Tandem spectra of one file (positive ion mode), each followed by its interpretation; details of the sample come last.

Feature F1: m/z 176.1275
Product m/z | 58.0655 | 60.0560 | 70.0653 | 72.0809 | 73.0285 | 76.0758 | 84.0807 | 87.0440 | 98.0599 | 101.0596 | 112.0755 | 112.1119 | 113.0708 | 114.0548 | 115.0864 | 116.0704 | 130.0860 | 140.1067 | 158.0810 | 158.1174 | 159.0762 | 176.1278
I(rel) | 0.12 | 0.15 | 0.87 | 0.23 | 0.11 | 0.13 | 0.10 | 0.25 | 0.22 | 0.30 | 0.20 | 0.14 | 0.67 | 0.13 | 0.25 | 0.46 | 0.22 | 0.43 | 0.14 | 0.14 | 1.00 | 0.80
ann | C3H8N+ | - | C4H8N+ | C4H10N+ | C3H5O2+ | C3H10NO+ | C5H10N+ | C4H7O2+ | C5H8NO+ | C5H9O2+ | C6H10NO+ | C7H14N+ | - | C5H8NO2+ | - | C5H10NO2+ | - | C8H14NO+ | - | C8H16NO2+ | - | C8H18NO3+ (precursor)
Annotation?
C8H18NO3+; most likely C8H17NO3 as [M+H]+. No structure assigned. Retention time: 0.3 min.
Ranked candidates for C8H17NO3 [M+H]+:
  5-(2-hydroxypropylamino)pentanoic acid, CC(O)CNCCCCC(=O)O (0.24)
  5-(3-hydroxypropylamino)pentanoic acid, O=C(O)CCCCNCCCO (0.04)
  something else (0.72)

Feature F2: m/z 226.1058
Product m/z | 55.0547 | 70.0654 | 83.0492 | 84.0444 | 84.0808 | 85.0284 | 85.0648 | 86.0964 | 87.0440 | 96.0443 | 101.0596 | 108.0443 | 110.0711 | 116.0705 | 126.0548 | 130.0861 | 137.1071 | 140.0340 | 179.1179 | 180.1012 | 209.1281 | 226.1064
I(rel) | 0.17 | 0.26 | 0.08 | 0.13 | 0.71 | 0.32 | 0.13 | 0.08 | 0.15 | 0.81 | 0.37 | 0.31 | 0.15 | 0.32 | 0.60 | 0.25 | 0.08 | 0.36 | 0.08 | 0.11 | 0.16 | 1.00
ann | C4H7+ | C4H8N+ | C5H7O+ | C4H6NO+ | C5H10N+ | C4H5O2+ | C5H9O+ | C5H12N+ | C4H7O2+ | C5H6NO+ | C5H9O2+ | C6H6NO+ | - | C5H10NO2+ | C6H8NO2+ | - | - | C6H6NO3+ | - | C10H14NO2+ | - | C11H16NO4+ (precursor)
Annotation?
C11H16NO4+; most likely C11H15NO4 as [M+H]+. No structure assigned. Retention time: 0.3 min.

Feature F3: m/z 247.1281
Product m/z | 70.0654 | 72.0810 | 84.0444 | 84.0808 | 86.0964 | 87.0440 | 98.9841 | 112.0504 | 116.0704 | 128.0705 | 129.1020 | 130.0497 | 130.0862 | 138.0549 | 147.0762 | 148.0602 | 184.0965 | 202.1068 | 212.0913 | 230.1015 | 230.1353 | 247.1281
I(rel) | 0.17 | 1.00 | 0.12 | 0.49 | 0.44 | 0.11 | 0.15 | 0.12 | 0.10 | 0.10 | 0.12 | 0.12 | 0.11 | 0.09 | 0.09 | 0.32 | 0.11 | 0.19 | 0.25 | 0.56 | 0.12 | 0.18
ann | C4H8N+ | C4H10N+ | C4H6NO+ | C5H10N+ | C5H12N+ | C4H7O2+ | - | - | C5H10NO2+ | C6H10NO2+ | C6H13N2O+ | C5H8NO3+ | - | C7H8NO2+ | C5H11N2O3+ | C5H10NO4+ | C9H14NO3+ | C9H16NO4+ | C10H14NO4+ | C10H16NO5+ | - | C10H19N2O5+ (precursor)
Which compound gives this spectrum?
C10H19N2O5+; most likely C10H18N2O5 as [M+H]+. No structure assigned. A better scan would help confirm this. Retention time: 0.3 min.
Ranked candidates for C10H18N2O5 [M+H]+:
  Ile-Asp, CCC(C)C(N)C(=O)NC(CC(=O)O)C(=O)O (0.11)
  Leu-Asp, CC(C)CC(N)C(=O)NC(CC(=O)O)C(=O)O (0.10)
  Asp-Ile, CCC(C)C(NC(=O)C(N)CC(=O)O)C(=O)O (0.06)
  something else (0.73)

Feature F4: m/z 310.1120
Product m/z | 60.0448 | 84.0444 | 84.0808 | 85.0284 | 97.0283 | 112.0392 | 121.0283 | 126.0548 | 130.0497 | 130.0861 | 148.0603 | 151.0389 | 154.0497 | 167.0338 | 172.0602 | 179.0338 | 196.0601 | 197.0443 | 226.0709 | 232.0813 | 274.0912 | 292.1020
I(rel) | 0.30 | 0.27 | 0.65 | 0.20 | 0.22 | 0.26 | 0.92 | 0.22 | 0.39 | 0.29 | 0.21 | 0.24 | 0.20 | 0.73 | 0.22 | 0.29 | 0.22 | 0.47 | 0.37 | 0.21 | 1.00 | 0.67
ann | C2H6NO+ | C4H6NO+ | C5H10N+ | C4H5O2+ | C5H5O2+ | C5H6NO2+ | C7H5O2+ | C6H8NO2+ | C5H8NO3+ | - | C5H10NO4+ | C8H7O3+ | C7H8NO3+ | C8H7O4+ | C7H10NO4+ | C9H7O4+ | C9H10NO4+ | C9H9O5+ | C10H12NO5+ | C9H14NO6+ | C11H16NO7+ | C11H18NO8+
Which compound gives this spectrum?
Tentatively N-acetylneuraminate, CC(=O)NC1C(O)CC(O)(C(=O)O)OC1C(O)C(O)CO (C11H19NO9, [M+H]+). Retention time: 0.3 min.
Ranked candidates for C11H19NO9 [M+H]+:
  N-acetylneuraminate, CC(=O)NC1C(O)CC(O)(C(=O)O)OC1C(O)C(O)CO (0.62)
  Aceneuramic acid, CC(=O)NC(C(O)CC(=O)C(=O)O)C(O)C(O)C(O)CO (0.08)
  CC(=O)NC(C(O)C(O)CO)C1OC(O)(C(=O)O)CC1O (0.04)
  CC(=O)NC1C(O)CC2(OC1C(O)C(O)CO)OC2(O)O (0.03)
  something else (0.23)

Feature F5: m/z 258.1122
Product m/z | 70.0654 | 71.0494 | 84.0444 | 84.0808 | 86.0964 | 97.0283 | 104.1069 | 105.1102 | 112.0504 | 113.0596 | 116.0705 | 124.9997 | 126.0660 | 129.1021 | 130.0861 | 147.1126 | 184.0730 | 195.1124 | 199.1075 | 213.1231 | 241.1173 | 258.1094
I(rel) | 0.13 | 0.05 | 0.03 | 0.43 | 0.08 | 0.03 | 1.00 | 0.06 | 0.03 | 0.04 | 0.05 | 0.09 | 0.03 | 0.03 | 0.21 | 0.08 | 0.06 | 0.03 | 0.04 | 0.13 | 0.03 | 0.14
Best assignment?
Ranked ion formulas (unconfirmed): C15H16NO3+ 0.66. Top candidate: [M+H]+ of C15H15NO3. Assuming C15H16NO3+: assigned ions: 116.0705 C5H10NO2+, 84.0808 C5H10N+, 71.0494 C4H7O+, 70.0654 C4H8N+. Retention time: 0.3 min.

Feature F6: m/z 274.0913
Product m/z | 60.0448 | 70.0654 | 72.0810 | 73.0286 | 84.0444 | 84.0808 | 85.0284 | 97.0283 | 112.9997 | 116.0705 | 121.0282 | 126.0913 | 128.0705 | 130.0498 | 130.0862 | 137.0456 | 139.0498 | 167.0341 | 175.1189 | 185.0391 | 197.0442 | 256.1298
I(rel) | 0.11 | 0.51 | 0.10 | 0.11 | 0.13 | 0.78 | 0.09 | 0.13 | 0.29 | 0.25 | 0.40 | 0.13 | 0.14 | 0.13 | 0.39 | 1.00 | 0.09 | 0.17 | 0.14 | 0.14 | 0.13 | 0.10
ann | C2H6NO+ | C4H8N+ | C4H10N+ | C3H5O2+ | C4H6NO+ | C5H10N+ | C4H5O2+ | C5H5O2+ | - | C5H10NO2+ | C7H5O2+ | C7H12NO+ | C6H10NO2+ | C5H8NO3+ | - | - | - | C8H7O4+ | - | - | C9H9O5+ | -
Which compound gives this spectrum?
Ion formula probably C11H16NO7+. Retention time: 0.3 min.

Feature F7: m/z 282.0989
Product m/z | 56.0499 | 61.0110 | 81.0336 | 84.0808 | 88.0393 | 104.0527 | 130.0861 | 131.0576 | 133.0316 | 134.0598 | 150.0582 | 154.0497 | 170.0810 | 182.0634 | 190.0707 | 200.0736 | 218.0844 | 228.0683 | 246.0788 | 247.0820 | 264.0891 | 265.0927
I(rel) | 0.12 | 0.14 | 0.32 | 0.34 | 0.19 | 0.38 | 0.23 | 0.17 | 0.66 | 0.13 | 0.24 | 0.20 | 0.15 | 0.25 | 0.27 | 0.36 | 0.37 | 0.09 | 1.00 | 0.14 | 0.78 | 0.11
ann | C3H6N+ | C2H5S+ | C5H5O+ | C5H10N+ | C3H6NO2+ | C4H10NS+ | - | - | C5H9O2S+ | C8H8NO+ | C5H12NO2S+ | C7H8NO3+ | C8H12NO3+ | C9H12NOS+ | C7H12NO5+ | C9H14NO2S+ | C9H16NO3S+ | C10H14NO3S+ | C10H16NO4S+ | - | C10H18NO5S+ | -
Which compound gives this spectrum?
C10H20NO6S+; most likely C10H19NO6S as [M+H]+. No structure assigned. Retention time: 0.3 min.
Ranked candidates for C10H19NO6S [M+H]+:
  CSCCC(NCC(=O)C(O)C(O)CO)C(=O)O (0.12)
  something else (0.88)

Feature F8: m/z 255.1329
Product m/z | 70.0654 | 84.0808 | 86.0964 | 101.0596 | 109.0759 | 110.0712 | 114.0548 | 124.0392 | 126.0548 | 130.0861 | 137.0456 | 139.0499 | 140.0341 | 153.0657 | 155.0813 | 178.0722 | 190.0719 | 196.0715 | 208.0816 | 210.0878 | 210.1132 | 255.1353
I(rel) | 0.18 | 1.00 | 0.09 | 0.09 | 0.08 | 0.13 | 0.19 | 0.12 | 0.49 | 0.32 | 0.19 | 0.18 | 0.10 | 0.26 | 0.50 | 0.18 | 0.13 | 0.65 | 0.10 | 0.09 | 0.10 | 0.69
ann | C4H8N+ | C5H10N+ | C5H12N+ | C5H9O2+ | C6H9N2+ | - | C5H8NO2+ | C6H6NO2+ | C6H8NO2+ | - | - | C6H7N2O2+ | C6H6NO3+ | C7H9N2O2+ | C7H11N2O2+ | C9H10N2O2+• | - | C10H12O4+• | - | - | C11H16NO3+ | C12H19N2O4+ (precursor)
Annotation?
C12H19N2O4+; most likely C12H18N2O4 as [M+H]+. No structure assigned. Retention time: 0.4 min.
Ranked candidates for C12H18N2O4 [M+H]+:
  Pyridosine, Cc1cc(=O)c(O)cn1CCCCC(N)C(=O)O (0.17)
  Furosine, NC(CCCCNCC(=O)c1ccco1)C(=O)O (0.06)
  something else (0.77)

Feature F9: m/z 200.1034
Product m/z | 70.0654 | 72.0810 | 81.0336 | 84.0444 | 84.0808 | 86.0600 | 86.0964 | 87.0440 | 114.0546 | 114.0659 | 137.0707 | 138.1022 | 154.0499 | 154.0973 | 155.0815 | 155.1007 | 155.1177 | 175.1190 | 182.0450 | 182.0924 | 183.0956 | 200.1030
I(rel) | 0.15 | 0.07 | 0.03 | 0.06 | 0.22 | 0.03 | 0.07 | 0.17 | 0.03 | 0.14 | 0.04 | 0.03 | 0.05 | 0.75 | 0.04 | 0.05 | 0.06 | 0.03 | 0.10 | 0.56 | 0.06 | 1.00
ann | C4H8N+ | C4H10N+ | C5H5O+ | C4H6NO+ | C5H10N+ | C4H8NO+ | C5H12N+ | C4H7O2+ | C5H8NO2+ | C4H8N3O+ | C7H9N2O+ | C7H12N3+ | C7H8NO3+ | C7H12N3O+ | C7H11N2O2+ | - | - | - | - | C8H12N3O2+ | - | C8H14N3O3+ (precursor)
Annotation?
C8H14N3O3+; most likely C8H13N3O3 as [M+H]+. No structure assigned. Retention time: 0.4 min.

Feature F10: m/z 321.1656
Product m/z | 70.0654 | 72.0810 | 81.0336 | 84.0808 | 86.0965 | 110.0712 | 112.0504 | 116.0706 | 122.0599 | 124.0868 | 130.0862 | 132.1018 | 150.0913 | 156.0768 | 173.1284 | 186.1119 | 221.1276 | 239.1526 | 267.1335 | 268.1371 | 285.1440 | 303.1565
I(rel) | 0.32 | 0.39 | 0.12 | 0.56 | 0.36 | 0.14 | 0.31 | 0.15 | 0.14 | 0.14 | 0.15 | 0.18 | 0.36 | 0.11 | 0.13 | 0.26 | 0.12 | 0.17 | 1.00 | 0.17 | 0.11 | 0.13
ann | C4H8N+ | C4H10N+ | C5H5O+ | C5H10N+ | C5H12N+ | - | - | C5H10NO2+ | C7H8NO+ | - | - | C6H14NO2+ | C9H12NO+ | - | C8H17N2O2+ | C9H16NO3+ | C12H17N2O2+ | - | C13H19N2O4+ | - | C13H21N2O5+ | C13H23N2O6+
Identity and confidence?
C13H25N2O7+; most likely C13H24N2O7 as [M+H]+. No structure assigned. A better scan would help confirm this. Retention time: 0.4 min.

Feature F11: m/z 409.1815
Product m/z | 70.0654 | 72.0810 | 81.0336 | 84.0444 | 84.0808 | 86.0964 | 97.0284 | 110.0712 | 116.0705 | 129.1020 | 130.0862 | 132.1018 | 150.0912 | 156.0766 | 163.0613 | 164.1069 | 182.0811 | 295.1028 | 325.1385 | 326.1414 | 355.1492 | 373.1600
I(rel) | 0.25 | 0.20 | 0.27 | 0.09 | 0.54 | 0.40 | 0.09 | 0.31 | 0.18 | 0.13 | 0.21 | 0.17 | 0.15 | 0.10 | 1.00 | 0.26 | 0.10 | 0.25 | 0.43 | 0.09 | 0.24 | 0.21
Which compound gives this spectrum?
Precursor loses 2 H2O to 373.1600, 3 H2O to 355.1492. By mass alone: 116.0705 C5H10NO2+, 86.0964 C5H12N+, 84.0808 C5H10N+, 84.0444 C4H6NO+, 72.0810 C4H10N+, 70.0654 C4H8N+. Commonly read as 84.0808 (lysine or pipecolate immonium), 70.0654 (proline immonium), though other structures fit. Retention time: 0.4 min.

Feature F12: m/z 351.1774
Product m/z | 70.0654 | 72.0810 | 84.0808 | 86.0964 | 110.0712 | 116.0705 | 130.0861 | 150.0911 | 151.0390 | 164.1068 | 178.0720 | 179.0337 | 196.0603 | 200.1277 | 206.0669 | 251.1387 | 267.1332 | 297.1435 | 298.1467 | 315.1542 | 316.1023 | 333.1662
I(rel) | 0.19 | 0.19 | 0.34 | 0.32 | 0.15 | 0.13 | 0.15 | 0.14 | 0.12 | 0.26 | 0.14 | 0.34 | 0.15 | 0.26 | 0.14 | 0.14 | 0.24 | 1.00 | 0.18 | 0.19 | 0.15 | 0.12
ann | C4H8N+ | C4H10N+ | C5H10N+ | C5H12N+ | - | C5H10NO2+ | - | C9H12NO+ | C8H7O3+ | C10H14NO+ | C6H12NO5+ | C9H7O4+ | - | C10H18NO3+ | C7H12NO6+ | C13H19N2O3+ | C13H19N2O4+ | C14H21N2O5+ | - | C14H23N2O6+ | - | C14H25N2O7+
What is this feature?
C14H27N2O8+; most likely C14H26N2O8 as [M+H]+. No structure assigned. A better scan would help confirm this. Retention time: 0.4 min.

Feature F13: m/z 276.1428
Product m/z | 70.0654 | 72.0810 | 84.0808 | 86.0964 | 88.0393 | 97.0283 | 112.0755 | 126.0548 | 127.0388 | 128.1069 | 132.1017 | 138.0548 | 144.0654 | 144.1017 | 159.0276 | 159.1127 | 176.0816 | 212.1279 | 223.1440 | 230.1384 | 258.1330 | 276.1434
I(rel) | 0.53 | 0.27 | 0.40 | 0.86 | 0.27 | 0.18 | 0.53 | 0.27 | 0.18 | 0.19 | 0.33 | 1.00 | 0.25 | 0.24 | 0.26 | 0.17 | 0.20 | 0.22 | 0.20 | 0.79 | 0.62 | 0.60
ann | C4H8N+ | C4H10N+ | C5H10N+ | C5H12N+ | C3H6NO2+ | C5H5O2+ | C6H10NO+ | C6H8NO2+ | C6H7O3+ | C7H14NO+ | C6H14NO2+ | C7H8NO2+ | C6H10NO3+ | C7H14NO2+ | C6H7O5+ | - | - | C11H18NO3+ | - | C11H20NO4+ | C12H20NO5+ | C12H22NO6+ (precursor)
What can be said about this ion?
Ion formula probably C12H22NO6+. A better scan would help confirm this. Retention time: 0.4 min.

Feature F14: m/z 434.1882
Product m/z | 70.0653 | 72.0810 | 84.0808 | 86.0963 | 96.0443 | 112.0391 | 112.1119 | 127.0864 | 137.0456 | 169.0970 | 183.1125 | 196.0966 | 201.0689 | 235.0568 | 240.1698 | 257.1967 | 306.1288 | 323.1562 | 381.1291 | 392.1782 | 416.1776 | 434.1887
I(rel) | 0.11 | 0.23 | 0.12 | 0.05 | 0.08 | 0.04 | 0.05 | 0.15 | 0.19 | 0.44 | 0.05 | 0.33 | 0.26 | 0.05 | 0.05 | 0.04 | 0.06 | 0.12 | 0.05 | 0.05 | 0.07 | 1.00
ann | C4H8N+ | C4H10N+ | C5H10N+ | C5H12N+ | C5H6NO+ | C5H6NO2+ | C7H14N+ | C6H11N2O+ | - | C8H13N2O2+ | C9H15N2O2+ | C10H14NO3+ | - | - | C12H22N3O2+ | C12H25N4O2+ | - | C12H27N4O2S2+ | - | C15H30N5O3S2+ | C17H30N5O3S2+ | C17H32N5O4S2+ (precursor)
What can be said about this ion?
C17H32N5O4S2+; most likely C17H31N5O4S2 as [M+H]+. No structure assigned. Retention time: 0.4 min.

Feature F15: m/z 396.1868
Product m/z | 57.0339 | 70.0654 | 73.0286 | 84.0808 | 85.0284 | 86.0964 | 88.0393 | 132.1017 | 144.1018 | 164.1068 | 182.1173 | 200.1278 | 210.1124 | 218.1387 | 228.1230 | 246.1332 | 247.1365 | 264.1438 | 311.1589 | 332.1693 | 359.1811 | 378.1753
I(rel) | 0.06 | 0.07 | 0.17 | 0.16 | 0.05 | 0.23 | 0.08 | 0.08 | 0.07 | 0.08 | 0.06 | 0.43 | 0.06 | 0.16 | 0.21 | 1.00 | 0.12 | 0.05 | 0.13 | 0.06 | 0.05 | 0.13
ann | C3H5O+ | C4H8N+ | C3H5O2+ | C5H10N+ | C4H5O2+ | C5H12N+ | C3H6NO2+ | C6H14NO2+ | C7H14NO2+ | C10H14NO+ | C10H16NO2+ | C10H18NO3+ | C11H16NO3+ | C10H20NO4+ | C11H18NO4+ | C11H20NO5+ | - | C11H22NO6+ | - | C15H26NO7+ | - | C16H28NO9+
What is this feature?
C16H30NO10+; most likely C16H29NO10 as [M+H]+. No structure assigned. Retention time: 0.4 min.

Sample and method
Organism or sample type: Mus musculus
Mass spectrometer: Q Exactive
Material: feces
Strain: C57BL/6N
Method: C18 UHPLC, Q Exactive, positive mode
Dataset: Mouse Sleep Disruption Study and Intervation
Keywords: Sleep Disruption
